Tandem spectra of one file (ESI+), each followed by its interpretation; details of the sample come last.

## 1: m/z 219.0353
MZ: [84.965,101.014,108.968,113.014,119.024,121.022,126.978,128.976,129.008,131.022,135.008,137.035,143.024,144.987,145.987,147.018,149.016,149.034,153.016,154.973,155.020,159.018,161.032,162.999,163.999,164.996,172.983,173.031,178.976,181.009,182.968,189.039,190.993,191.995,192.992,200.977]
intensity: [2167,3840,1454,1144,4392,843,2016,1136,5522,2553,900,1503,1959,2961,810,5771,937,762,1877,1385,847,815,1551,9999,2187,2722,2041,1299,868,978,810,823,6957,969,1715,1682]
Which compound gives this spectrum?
Neutral losses: CH2O2 to 173.031. Elutes at 0.3 min.

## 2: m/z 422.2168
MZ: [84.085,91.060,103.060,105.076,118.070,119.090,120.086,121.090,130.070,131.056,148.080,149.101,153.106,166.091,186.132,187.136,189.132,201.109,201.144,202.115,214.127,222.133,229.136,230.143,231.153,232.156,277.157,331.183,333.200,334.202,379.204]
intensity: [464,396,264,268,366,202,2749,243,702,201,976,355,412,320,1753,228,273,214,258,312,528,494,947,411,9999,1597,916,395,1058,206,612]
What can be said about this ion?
Formula candidates: C18H36N3O4S2+, score 0.10. Elutes at 5.8 min.

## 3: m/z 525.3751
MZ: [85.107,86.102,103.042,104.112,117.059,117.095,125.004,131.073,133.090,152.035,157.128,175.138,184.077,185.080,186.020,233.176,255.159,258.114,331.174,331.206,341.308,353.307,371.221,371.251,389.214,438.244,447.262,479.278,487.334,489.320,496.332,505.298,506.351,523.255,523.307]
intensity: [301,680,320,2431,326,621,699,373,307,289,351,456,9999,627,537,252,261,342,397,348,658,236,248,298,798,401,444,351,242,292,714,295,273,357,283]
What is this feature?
Tentative composition C26H55NO7P+. What was isolated is the M+1 isotope of that ion. Elutes at 7.5 min.

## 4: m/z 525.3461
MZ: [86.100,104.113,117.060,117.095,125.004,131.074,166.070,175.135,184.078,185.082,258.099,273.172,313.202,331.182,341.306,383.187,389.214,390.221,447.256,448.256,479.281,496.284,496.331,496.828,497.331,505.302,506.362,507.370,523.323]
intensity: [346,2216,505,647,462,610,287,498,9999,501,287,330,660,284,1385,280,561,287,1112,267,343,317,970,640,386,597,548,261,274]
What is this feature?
Tentative composition C25H45N6O6+. This spectrum alone may not be enough to confirm it. Elutes at 7.5 min.
Peak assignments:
- 389.214 C15H29N6O6+
- 184.078 C12H10NO+

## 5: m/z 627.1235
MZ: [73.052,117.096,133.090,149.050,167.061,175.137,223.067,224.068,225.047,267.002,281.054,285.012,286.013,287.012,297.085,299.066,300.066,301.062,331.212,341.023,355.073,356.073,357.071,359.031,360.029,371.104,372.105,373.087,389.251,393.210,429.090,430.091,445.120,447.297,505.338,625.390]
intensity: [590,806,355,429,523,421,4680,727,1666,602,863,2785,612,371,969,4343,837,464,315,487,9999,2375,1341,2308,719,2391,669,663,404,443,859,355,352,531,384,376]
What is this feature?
Likely siloxane background ion. Elutes at 9.0 min.

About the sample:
Organism: Mus musculus
Instrument: impact
Treatment: Trypanosoma cruzi infection (CL+Luc)
Latitude and longitude as deposited: 32.84 N, 117.26 W
Material: feces
Method: LC-MS C18 positive ESI, maXis Impact
Infection phase: post
Health: Chagas disease (infected)
Extract: 50% methanol
Time: day 35 post-infection
